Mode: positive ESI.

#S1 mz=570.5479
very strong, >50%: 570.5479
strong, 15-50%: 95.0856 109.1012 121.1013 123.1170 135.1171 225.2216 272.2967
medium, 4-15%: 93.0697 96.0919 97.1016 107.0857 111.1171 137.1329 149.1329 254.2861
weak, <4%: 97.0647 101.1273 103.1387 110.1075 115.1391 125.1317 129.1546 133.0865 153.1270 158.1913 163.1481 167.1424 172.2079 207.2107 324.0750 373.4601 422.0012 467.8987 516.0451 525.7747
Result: Ion formula probably C35H72NO4+. This scan alone may not settle the call. Estimated probability 0.74. RT = 16.5 min.
Peak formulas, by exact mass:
570.5479: precursor
225.2216: C15H29O+
207.2107: C15H27+
163.1481: C12H19+
158.1913: C10H24N+
153.1270: C10H17O+
149.1329: C11H17+
137.1329: C10H17+
135.1171: C10H15+
125.1317: C9H17+
123.1170: C9H15+
121.1013: C9H13+
111.1171: C8H15+
109.1012: C8H13+
107.0857: C8H11+
97.1016: C7H13+
95.0856: C7H11+
93.0697: C7H9+

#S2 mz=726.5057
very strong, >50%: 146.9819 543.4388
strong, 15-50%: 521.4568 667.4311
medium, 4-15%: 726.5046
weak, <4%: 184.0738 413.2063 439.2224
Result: Ion C38H74NNaO8P+, likely [M+Na]+ of C38H74NO8P; structure open. Likely class: Glycerophospholipids. Estimated probability 0.87. RT = 16.7 min.
Peak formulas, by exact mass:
726.5046: precursor
667.4311: C35H65NaO8P+ loss of C3H9N
543.4388: C33H60NaO4+ loss of C5H14NO4P
521.4568: C33H61O4+
146.9819: C2H5NaO4P+

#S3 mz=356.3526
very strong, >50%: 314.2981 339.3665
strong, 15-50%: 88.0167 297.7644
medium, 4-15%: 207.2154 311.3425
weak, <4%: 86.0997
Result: The ion is C22H46NO2+. Some main peaks are unassigned, so the spectrum may be mixed. RT = 16.7 min

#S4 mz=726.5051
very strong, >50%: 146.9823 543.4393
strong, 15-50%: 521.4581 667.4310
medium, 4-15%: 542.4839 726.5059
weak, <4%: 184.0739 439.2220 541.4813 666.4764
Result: Ion C38H74NNaO8P+, likely [M+Na]+ of C38H74NO8P; structure open. Likely class: Glycerophospholipids. Estimated probability 0.87. RT = 16.5 min.
Peak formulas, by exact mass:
726.5059: precursor
667.4310: C35H65NaO8P+ loss of C3H9N
543.4393: C33H60NaO4+ loss of C5H14NO4P
521.4581: C33H61O4+
146.9823: C2H5NaO4P+

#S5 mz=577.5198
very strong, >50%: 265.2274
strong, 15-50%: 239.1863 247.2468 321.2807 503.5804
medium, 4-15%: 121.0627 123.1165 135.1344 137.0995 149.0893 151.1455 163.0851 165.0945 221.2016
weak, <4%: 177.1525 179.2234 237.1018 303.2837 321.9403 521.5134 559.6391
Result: Ion formula probably C37H69O4+. Some main peaks are unassigned, so the spectrum may be mixed. RT = 16.8 min

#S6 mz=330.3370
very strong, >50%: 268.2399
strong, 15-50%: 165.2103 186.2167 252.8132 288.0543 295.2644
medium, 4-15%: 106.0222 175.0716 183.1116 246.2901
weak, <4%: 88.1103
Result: Ion formula probably C20H44NO2+. Some main peaks are unassigned, so the spectrum may be mixed. RT = 16.7 min

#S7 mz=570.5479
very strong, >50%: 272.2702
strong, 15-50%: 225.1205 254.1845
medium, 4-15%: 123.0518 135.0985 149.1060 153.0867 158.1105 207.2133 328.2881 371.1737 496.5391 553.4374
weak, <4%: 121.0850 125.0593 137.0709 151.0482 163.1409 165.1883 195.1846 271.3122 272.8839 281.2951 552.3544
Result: Ion formula probably C35H72NO4+. This scan alone may not settle the call. RT = 16.5 min

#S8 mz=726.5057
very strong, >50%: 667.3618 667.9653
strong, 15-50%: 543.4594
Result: Ion formula probably C38H74NNaO8P+. This scan alone may not settle the call. Some main peaks are unassigned, so the spectrum may be mixed. RT = 16.7 min

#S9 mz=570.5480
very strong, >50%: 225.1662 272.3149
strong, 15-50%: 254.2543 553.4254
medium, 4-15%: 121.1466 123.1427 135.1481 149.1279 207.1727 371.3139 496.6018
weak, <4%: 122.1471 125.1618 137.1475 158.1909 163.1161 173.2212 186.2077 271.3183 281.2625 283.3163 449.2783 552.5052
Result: Ion formula probably C35H72NO4+. This scan alone may not settle the call. Some main peaks are unassigned, so the spectrum may be mixed. RT = 16.7 min

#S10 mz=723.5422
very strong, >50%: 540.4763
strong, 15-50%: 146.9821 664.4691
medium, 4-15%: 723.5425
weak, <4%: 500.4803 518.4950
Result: Tentatively the lipid SM 34:2;O2 (C39H77N2O6P, [M+Na]+). Estimated probability 0.55. RT = 16.6 min.
Peak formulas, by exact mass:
723.5425: precursor
664.4691: C36H68NNaO6P+ loss of C3H9N
540.4763: C34H63NNaO2+ loss of C5H14NO4P
146.9821: C2H5NaO4P+

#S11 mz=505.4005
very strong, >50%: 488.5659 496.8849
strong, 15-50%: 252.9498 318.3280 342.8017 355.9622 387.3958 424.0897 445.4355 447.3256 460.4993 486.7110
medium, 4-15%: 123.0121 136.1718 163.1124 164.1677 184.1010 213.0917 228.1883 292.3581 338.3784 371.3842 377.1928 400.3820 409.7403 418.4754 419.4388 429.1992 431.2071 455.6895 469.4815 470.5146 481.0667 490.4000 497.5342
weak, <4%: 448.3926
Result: Ion formula probably C30H53N2O4+. This scan alone may not settle the call. RT = 16.5 min

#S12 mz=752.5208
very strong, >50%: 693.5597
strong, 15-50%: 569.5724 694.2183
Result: The ion is C40H76NNaO8P+. This scan alone may not settle the call. Some main peaks are unassigned, so the spectrum may be mixed. RT = 16.7 min

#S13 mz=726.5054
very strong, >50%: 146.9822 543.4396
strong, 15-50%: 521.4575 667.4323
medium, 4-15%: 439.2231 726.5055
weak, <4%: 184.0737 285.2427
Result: Ion C38H74NNaO8P+, likely [M+Na]+ of C38H74NO8P; structure open. Likely class: Glycerophospholipids. Estimated probability 0.87. RT = 16.8 min.
Peak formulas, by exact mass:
726.5055: precursor
667.4323: C35H65NaO8P+ loss of C3H9N
543.4396: C33H60NaO4+ loss of C5H14NO4P
521.4575: C33H61O4+
439.2231: C21H37NaO6P+
146.9822: C2H5NaO4P+

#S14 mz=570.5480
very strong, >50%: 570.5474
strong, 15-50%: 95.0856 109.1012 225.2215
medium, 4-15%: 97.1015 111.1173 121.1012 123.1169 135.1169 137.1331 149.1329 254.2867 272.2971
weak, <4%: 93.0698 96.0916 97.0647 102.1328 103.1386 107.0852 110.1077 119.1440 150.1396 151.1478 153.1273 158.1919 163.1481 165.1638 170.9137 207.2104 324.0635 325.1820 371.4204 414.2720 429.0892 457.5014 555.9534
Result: Ion formula probably C35H72NO4+. This scan alone may not settle the call. Estimated probability 0.64. RT = 16.7 min.
Peak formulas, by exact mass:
570.5474: precursor
225.2215: C15H29O+
207.2104: C15H27+
165.1638: C12H21+
163.1481: C12H19+
153.1273: C10H17O+
151.1478: C11H19+
149.1329: C11H17+
137.1331: C10H17+
135.1169: C10H15+
123.1169: C9H15+
121.1012: C9H13+
111.1173: C8H15+
109.1012: C8H13+
107.0852: C8H11+
97.1015: C7H13+
97.0647: C6H9O+
95.0856: C7H11+
93.0698: C7H9+

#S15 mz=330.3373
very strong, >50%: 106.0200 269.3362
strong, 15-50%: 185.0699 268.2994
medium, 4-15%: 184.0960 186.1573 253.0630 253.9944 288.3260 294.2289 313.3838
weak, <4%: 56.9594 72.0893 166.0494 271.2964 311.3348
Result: Ion formula probably C20H44NO2+. Some main peaks are unassigned, so the spectrum may be mixed. RT = 16.6 min

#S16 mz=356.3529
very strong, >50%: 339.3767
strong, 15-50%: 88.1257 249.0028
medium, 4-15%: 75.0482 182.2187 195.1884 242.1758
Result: Ion formula probably C22H46NO2+. Some main peaks are unassigned, so the spectrum may be mixed. RT = 16.6 min

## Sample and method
Source: Homo sapiens
MS platform: LTQ Orbitrap Velos
Treatment: viral protein N plasmid
Strain: HEK293T
Material: cells
Time: 48 h
Dataset: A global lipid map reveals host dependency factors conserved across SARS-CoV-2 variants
